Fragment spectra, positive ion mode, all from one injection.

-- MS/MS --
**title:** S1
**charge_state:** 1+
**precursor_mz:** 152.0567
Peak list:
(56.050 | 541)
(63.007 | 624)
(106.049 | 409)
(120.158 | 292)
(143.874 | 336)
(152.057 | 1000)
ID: Composition C5H6N5O+; not identified further. A better scan would help confirm this. tR 317 s. CE 35.

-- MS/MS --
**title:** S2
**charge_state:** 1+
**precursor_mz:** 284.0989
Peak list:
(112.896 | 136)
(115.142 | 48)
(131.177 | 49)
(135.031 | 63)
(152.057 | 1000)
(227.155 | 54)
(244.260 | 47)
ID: C10H14N5O5+; most likely C10H13N5O5 as [M+H]+. No structure assigned. A better scan would help confirm this. Confidence 0.91. tR 317 s. CE 35.
Candidates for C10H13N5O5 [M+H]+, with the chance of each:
- Guanosine, Nc1nc2c(ncn2C2OC(CO)C(O)C2O)c(=O)[nH]1, p=0.09
- Nc1[nH]c(=O)nc2c1ncn2C1(O)C(O)COC1CO, p=0.03
- none of these, p=0.88
Peak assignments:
- 152.057 C5H6N5O+
- 135.031 C5H3N4O+

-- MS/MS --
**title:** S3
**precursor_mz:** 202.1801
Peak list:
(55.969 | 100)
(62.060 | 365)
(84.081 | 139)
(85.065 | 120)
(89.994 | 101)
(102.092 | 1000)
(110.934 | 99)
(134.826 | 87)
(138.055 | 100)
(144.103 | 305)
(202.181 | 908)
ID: [M+H]+ of C11H23NO2; best candidate, uncertain: 4-Hydroxy-1-(2-hydroxyethyl)-2,2,6,6-tetramethylpiperidine, CC1(C)CC(O)CC(C)(C)N1CCO. Confidence 0.65. tR 317 s. CE 35.
Candidates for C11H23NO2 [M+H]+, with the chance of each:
- 4-Hydroxy-1-(2-hydroxyethyl)-2,2,6,6-tetramethylpiperidine, CC1(C)CC(O)CC(C)(C)N1CCO, p=0.65
- 1-(2-hydroxyethyl)-2,2,5,6-tetramethylpiperidin-4-ol, CC1C(O)CC(C)(C)N(CCO)C1C, p=0.04
- none of these, p=0.31
Peak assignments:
- 202.181 C11H24NO2+ (precursor)
- 144.103 C7H14NO2+
- 102.092 C5H12NO+
- 85.065 C5H9O+
- 84.081 C5H10N+
- 62.060 C2H8NO+

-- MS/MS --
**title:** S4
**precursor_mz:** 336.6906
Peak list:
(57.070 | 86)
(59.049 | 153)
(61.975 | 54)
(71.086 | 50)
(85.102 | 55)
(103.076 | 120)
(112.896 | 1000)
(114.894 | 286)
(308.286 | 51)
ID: Reads as inorganic or metal-containing ion. Confidence 0.80. tR 318 s. CE 35.

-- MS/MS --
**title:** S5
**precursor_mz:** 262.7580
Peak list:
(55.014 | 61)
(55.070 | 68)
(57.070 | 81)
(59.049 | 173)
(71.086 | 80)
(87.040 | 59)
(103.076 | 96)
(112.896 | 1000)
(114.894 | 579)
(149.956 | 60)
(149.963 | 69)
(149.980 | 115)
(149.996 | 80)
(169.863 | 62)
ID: Unassigned. The spectrum may be mixed. tR 318 s. CE 35.

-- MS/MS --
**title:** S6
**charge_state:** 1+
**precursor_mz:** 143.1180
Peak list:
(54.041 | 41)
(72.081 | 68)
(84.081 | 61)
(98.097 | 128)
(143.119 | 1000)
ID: Composition C7H15N2O+; not identified further. Confidence 1.00. tR 318 s. CE 35.
Candidates, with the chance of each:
- N-Methyllysine, CNCCCCC(N)C(=O)O as [M+H-H2O]+, p=0.30
- 2-methyl-5-propan-2-ylimidazolidin-4-one, CC1NC(=O)C(C(C)C)N1 as [M+H]+, p=0.04
- 3-amino-4-methylazepan-2-one, CC1CCCNC(=O)C1N as [M+H]+, p=0.03
- none of these, p=0.63
Peak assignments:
- 143.119 C7H15N2O+ (precursor)
- 98.097 C6H12N+
- 84.081 C5H10N+
- 72.081 C4H10N+

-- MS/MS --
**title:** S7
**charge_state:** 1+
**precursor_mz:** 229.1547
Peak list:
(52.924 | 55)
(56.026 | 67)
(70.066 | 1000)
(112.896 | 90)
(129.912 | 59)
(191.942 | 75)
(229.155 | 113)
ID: Composition C11H21N2O3+; not identified further. A better scan would help confirm this. Confidence 0.91. tR 319 s. CE 35.
Candidates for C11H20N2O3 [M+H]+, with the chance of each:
- Pro-ile, CCC(C)C(NC(=O)C1CCCN1)C(=O)O, p=0.20
- none of these, p=0.80
Peak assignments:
- 229.155 C11H21N2O3+ (precursor)
- 70.066 C4H8N+

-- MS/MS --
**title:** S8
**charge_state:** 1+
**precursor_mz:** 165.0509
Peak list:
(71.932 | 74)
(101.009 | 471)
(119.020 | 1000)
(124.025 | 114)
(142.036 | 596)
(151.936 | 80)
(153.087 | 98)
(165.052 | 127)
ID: Likely magnesium adduct ion: MgC6H9N2O2+. Confidence 0.65. tR 319 s. CE 35.

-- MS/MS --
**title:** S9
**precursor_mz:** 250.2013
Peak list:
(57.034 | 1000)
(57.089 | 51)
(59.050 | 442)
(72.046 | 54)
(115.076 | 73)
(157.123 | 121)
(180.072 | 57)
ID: Ion formula probably C12H28NO4+. Confidence 0.67. tR 319 s. CE 35.
Candidates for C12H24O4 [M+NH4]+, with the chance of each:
- C=CCOCC(C)OCC(C)OCC(C)O, p=0.31
- 2-[2-(2-prop-2-enoxypropoxy)propoxy]propan-1-ol, C=CCOC(C)COC(C)COC(C)CO, p=0.05
- none of these, p=0.64
Peak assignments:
- 157.123 C9H17O2+
- 115.076 C6H11O2+
- 59.050 C3H7O+
- 57.034 C3H5O+

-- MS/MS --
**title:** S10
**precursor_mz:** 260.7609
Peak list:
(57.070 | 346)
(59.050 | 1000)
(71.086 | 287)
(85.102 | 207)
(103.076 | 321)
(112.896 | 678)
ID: Unknown. The spectrum may be mixed. tR 319 s. CE 35.

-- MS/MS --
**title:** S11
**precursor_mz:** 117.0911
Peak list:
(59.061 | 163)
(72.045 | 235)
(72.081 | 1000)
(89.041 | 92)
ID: Ion formula probably C6H13O2+. Much of the strong signal is not assigned to this ion. tR 319 s. CE 35.

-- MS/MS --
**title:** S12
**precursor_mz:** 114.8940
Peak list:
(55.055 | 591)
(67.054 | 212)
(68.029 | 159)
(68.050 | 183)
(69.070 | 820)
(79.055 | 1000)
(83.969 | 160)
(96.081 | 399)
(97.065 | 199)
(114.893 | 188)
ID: Unassigned. tR 319 s. CE 35.

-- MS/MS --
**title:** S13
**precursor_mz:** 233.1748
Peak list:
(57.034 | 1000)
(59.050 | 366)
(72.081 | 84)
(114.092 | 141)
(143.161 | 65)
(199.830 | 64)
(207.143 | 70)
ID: Ion formula probably C12H25O4+. Confidence 0.86. tR 320 s. CE 35.
Peak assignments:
- 59.050 C3H7O+
- 57.034 C3H5O+

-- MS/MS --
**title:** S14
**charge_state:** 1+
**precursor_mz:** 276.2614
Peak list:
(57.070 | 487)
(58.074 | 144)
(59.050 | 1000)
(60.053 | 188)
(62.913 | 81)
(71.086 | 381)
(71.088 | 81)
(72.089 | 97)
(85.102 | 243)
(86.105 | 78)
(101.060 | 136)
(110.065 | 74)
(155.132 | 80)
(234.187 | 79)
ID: C16H35O3+; most likely C16H34O3 as [M+H]+. No structure assigned. The selected precursor is its M+1 isotope peak. Confidence 0.92. tR 321 s. CE 35.

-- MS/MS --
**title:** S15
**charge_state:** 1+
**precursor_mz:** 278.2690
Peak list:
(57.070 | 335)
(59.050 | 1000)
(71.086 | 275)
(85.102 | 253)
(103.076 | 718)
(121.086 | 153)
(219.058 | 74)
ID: Tentatively 1-[2-(2-methoxyethoxy)ethoxy]decane, CCCCCCCCCCOCCOCCOC or a related isomer (C15H32O3, [M+NH4]+). Likely class: Organooxygen compounds. Confidence 0.52. tR 321 s. CE 35.
Candidates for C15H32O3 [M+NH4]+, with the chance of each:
- 1-[2-(2-methoxyethoxy)ethoxy]decane, CCCCCCCCCCOCCOCCOC, p=0.52
- 2-(1-decoxypropan-2-yloxy)ethanol, CCCCCCCCCCOCC(C)OCCO, p=0.04
- none of these, p=0.44
Peak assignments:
- 121.086 C5H13O3+
- 103.076 C5H11O2+
- 85.102 C6H13+
- 71.086 C5H11+
- 59.050 C3H7O+
- 57.070 C4H9+

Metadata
Species: Vibrio cholerae
Acquired on: Thermo Fusion Orbitrap
Run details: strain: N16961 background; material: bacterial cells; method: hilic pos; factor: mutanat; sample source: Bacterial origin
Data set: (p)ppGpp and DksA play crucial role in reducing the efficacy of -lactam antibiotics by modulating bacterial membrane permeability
